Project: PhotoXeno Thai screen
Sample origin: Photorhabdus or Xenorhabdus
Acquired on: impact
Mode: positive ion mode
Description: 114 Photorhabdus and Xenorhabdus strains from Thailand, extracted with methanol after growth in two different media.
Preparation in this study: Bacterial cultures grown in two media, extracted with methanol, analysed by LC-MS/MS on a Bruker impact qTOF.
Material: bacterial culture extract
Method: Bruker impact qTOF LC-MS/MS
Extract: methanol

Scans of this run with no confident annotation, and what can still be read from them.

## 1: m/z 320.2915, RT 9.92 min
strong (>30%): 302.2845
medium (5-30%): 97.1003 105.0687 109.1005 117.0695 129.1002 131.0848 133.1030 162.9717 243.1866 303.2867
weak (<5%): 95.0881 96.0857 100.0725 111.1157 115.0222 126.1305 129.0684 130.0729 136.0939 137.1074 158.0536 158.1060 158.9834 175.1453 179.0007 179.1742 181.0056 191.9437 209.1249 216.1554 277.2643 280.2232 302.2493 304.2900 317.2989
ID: Peaks explained: 302.2845 C21H36N+, 131.0848 C10H11+, 117.0695 C9H9+, 109.1005 C8H13+, 105.0687 C8H9+, 97.1003 C7H13+. Best ion formula, uncertain: C21H38NO+.

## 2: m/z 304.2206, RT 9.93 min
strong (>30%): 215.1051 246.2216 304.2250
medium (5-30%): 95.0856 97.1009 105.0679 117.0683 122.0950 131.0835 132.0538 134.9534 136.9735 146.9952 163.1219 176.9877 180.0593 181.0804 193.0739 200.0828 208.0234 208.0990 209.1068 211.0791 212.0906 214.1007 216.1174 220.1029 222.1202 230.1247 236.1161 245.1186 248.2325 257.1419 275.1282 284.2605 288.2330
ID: Fragments with one fitting formula: 97.1009 C7H13+, 95.0856 C7H11+.

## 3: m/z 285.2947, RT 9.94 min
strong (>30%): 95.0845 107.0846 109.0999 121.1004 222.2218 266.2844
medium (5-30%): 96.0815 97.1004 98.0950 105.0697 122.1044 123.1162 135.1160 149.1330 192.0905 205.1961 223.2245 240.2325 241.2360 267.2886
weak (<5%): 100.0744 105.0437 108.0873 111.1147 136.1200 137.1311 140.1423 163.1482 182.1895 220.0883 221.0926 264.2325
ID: Unknown.

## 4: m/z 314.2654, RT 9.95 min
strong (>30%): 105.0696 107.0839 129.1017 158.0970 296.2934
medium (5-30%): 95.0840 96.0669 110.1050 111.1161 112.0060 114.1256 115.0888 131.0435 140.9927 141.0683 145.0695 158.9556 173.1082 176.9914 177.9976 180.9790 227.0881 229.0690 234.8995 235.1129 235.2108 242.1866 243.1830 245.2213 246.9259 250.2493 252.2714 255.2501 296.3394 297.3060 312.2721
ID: Losses from the precursor: CH2O2 + H2O to 250.2493. Fragments with one fitting formula: 114.1256 C7H16N+, 111.1161 C8H15+.

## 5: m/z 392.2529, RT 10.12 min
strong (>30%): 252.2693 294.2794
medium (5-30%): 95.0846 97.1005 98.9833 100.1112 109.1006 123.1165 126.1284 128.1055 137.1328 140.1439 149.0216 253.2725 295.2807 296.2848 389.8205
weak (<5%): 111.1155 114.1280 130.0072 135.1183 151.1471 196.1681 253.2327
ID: Losses from the precursor: H3PO4 to 294.2794. Main product ions: 294.2794 C19H36NO+, 252.2693 C17H34N+, 140.1439 C9H18N+, 109.1006 C8H13+, 100.1112 C6H14N+, 95.0846 C7H11+. Best ion formula, uncertain: C19H39NO5P+.

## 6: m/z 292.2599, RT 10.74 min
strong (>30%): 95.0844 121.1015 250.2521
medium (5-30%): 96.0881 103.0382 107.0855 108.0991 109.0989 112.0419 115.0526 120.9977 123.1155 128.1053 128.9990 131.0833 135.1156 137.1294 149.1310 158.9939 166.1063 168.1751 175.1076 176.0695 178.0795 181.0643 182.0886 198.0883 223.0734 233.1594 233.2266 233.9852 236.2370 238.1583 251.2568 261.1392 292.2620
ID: Losses from the precursor: C2H2O to 250.2521. Peaks explained: 250.2521 C17H32N+, 95.0844 C7H11+. Best ion formula, uncertain: C19H34NO+.

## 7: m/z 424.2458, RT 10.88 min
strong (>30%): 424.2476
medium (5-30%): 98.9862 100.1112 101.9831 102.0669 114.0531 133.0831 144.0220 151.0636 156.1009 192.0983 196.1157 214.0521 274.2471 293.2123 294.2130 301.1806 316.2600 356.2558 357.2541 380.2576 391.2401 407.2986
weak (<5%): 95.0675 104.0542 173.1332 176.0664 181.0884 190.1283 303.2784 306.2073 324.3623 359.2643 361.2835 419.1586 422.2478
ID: Losses from the precursor: CO2 to 380.2576. Best ion formula, uncertain: C21H39NNaO4S+. This scan alone may not settle the call.

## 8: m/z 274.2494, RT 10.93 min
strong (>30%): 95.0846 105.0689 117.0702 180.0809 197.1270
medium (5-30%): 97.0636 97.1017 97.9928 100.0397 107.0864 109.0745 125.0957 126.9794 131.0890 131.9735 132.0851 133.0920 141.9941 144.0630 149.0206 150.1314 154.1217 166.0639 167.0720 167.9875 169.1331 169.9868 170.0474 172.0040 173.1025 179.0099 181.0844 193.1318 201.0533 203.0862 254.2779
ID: Best ion formula, uncertain: C19H32N+. Possibly formed in the source.

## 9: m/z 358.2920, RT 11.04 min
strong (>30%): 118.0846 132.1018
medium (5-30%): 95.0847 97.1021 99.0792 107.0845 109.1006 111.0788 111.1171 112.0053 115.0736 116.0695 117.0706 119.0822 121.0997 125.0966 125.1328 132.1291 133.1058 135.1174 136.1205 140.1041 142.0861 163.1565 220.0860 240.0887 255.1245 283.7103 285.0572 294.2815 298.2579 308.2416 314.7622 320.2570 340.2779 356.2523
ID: Peaks explained: 132.1018 C6H14NO2+, 118.0846 C5H12NO2+. Best ion formula, uncertain: C20H40NO4+.

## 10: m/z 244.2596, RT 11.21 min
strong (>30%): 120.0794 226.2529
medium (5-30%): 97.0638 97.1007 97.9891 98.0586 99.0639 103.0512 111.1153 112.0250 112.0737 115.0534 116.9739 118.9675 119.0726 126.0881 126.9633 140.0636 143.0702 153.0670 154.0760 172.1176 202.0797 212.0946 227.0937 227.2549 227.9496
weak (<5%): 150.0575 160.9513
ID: Tentative formulas, best first: C15H34NO+ 0.64. The first would be C15H33NO as [M+H]+. Under C15H34NO+: peaks explained: 226.2529 C15H32N+, 111.1153 C8H15+, 97.1007 C7H13+.

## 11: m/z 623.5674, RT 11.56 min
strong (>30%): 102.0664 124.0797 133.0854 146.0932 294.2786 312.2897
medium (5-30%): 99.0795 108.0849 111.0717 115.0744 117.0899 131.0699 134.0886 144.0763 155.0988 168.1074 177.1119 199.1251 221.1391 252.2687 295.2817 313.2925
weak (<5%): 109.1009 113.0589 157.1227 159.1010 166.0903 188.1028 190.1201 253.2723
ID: Fragments: 312.2897 C19H38NO2+, 294.2786 C19H36NO+. Best ion formula, uncertain: C38H75N2O4+.

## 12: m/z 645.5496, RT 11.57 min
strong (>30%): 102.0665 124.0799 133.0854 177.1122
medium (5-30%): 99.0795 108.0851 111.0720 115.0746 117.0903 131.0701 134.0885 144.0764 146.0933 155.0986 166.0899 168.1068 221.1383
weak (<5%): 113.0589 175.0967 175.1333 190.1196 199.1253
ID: Best ion formula, uncertain: C38H74N2NaO4+. This ion alone may not settle the call.

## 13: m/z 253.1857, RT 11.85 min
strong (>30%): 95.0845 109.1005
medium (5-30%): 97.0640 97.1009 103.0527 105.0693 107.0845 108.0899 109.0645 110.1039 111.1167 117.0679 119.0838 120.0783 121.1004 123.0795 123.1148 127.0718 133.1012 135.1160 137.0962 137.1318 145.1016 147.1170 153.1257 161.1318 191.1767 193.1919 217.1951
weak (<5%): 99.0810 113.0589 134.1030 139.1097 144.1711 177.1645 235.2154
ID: Fragments with one fitting formula: 111.1167 C8H15+, 97.1009 C7H13+.

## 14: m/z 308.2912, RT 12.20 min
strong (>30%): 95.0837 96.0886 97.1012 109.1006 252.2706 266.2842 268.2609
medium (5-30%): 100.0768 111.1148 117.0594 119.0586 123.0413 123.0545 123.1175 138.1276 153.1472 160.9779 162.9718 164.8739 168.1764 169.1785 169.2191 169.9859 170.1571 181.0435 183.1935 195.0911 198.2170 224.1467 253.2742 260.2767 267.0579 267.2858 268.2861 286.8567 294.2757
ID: Best ion formula, uncertain: C20H38NO+. This ion alone may not settle the call.

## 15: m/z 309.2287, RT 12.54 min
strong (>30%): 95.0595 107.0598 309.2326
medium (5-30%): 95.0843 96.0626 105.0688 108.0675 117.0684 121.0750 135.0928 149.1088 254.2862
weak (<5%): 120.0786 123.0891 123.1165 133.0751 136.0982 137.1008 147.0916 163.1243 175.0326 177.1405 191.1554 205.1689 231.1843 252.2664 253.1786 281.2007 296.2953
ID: Tentative formulas, best first: C21H29N2+ 0.12.

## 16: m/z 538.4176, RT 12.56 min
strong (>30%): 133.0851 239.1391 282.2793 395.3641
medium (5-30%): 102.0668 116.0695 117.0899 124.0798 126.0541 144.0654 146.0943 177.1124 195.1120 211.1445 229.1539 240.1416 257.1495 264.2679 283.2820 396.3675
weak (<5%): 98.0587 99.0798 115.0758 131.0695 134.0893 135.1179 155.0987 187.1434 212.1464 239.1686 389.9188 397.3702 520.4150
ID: Fragments with one fitting formula: 116.0695 C5H10NO2+. Tentative formulas, best first: C30H56N3O5+ 0.17.
